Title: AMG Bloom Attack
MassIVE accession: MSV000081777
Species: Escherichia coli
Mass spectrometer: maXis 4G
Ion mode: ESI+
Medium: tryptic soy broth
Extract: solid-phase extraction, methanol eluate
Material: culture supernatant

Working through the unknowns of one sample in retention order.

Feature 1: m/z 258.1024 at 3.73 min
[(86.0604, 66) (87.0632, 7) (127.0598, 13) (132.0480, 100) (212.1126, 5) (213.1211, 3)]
Small ions: 86.0604 C4H8NO+. No formula scored well. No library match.

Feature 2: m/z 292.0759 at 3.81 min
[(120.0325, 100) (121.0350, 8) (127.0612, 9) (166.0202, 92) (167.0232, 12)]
Ranked ion formulas (unconfirmed): C13H14N3O3S+ (score 0.68, explains 92%). The first would be C13H13N3O3S as [M+H]+. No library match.

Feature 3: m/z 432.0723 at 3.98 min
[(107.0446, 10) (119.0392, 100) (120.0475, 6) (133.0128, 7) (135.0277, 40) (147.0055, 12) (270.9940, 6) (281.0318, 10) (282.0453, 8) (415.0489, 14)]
Ranked ion formulas (unconfirmed): C15H18N3O10S+ (score 0.37, explains 87%). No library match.

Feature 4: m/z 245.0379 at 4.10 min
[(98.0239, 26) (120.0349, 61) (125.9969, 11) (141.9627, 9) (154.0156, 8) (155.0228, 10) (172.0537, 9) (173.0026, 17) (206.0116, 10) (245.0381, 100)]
No formula scored well. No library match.

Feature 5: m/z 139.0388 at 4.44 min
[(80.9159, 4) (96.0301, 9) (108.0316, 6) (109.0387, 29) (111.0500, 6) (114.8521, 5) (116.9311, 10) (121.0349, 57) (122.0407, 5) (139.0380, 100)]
The ion is C7H7O3+. A better scan would help confirm this.

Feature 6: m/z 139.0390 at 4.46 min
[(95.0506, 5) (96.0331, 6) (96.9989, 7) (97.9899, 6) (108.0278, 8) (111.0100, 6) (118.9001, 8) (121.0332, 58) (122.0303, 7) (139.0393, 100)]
Ion C7H7O3+, likely [M+H]+ of C7H6O3; structure open.

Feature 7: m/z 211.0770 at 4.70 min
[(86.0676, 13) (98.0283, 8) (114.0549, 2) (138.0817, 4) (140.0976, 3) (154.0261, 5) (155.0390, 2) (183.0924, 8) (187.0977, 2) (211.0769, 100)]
No formula scored well. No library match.

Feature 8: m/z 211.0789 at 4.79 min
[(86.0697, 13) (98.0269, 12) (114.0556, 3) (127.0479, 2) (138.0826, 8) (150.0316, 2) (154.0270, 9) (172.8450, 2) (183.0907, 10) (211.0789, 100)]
Small ions: 114.0556 C5H8NO2+, 86.0697 C3H8N3+. No formula scored well. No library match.

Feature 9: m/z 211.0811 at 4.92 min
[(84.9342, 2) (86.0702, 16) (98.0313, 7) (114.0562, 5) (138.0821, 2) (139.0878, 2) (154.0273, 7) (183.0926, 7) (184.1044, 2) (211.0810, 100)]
Small ions: 114.0562 C5H8NO2+. No formula scored well. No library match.

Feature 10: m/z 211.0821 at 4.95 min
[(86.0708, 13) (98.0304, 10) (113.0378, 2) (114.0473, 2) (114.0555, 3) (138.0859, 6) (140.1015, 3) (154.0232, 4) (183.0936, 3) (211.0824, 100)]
Small ions: 114.0555 C5H8NO2+. No formula scored well. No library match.

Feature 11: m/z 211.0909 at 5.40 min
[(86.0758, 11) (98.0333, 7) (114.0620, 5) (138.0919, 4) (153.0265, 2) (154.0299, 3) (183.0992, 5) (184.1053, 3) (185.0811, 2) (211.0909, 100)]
Small ions: 98.0333 C3H4N3O+. No formula scored well. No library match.

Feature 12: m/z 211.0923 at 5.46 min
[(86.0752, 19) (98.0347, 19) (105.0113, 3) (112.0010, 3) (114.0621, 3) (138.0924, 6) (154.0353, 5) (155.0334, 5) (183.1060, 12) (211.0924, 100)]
Small ions: 138.0924 C8H12NO+. No formula scored well. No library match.

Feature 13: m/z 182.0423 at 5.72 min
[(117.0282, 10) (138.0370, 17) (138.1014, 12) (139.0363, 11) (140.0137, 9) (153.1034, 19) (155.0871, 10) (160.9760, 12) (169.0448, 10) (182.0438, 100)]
Mass differences fit HNCO to 139.0363. No formula scored well. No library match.

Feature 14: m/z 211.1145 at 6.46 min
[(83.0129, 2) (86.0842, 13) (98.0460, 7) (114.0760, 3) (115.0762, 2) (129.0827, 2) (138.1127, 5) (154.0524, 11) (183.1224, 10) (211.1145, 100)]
No formula scored well. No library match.

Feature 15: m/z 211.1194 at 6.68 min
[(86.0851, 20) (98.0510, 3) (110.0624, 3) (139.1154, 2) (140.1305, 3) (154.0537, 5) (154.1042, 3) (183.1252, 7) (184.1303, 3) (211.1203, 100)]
Mass differences fit CO to 183.1252. Ranked ion formulas (unconfirmed): C9H15N4O2+ (score 0.35, explains 31%). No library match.
